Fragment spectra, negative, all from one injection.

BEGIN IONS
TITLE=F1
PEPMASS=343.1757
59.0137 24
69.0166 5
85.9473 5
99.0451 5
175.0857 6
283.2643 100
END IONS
Tentative composition C17H27O7-. This scan alone may not settle the call. Much of the strong signal is not assigned to this ion. The spectrum may be mixed. It comes off at 373 s. Energy setting: 30.

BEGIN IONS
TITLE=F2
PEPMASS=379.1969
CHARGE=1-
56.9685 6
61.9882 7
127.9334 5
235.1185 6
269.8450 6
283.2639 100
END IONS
Tentative composition C17H31O9-. Another ion of the same compound would help confirm this. Much of the strong signal is not assigned to this ion. The spectrum may be mixed. It comes off at 373 s. Energy setting: 30.

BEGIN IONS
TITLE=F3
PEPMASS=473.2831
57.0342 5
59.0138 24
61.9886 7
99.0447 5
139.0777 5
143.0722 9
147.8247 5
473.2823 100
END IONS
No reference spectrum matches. No formula scored well. It comes off at 374 s. Energy setting: 30.

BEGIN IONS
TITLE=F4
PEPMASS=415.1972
57.1994 18
59.0138 100 C2H3O2-
87.0089 42 C3H3O3-
92.5094 17
289.0335 17
END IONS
Tentative composition C20H31O9-. (p = 0.54) The spectrum may be mixed. It comes off at 373 s. Energy setting: 30.

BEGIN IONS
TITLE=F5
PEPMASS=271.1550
57.0347 43 C3H5O-
59.0137 55 C2H3O2-
63.0500 44
87.0088 100 C3H3O3-
97.8738 43
183.1037 60
199.9057 48
271.1540 70 precursor
END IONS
The ion is C14H23O5-. This scan alone may not settle the call. (p = 0.95) The spectrum may be mixed. It comes off at 374 s. Energy setting: 30.

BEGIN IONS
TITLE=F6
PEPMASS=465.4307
59.0137 24 C2H3O2-
61.9884 21
87.0088 7 C3H3O3-
283.2650 11 C18H35O2-
301.2081 4
465.4315 100 precursor
END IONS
Tentative composition C30H57O3-. (p = 0.53). It comes off at 373 s. Energy setting: 30.

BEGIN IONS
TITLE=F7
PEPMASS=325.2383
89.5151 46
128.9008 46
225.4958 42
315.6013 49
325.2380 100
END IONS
Tentative composition C19H33O4-. Another ion of the same compound would help confirm this. It comes off at 374 s. Energy setting: 30.

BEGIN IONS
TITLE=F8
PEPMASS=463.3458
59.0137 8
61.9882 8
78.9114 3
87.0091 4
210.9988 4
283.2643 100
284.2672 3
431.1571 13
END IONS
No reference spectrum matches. Candidate ion formulas, none certain: C25H51O5S- (55% of fragment height). It comes off at 373 s. Energy setting: 30.

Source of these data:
Organism: Caenorhabditis elegans
Mass spectrometer: Thermo Orbitrap ID-X Tribrid
Preparation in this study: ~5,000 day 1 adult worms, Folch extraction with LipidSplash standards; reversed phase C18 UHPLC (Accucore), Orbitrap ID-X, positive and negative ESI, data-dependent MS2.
This injection: genotype: osm-8(dr170) mutant; time: day 1 adult; material: whole worms (day 1 adults); method: negative mode lipidomics, C18; medium: NGM plates with OP50, 51 mM NaCl
Title: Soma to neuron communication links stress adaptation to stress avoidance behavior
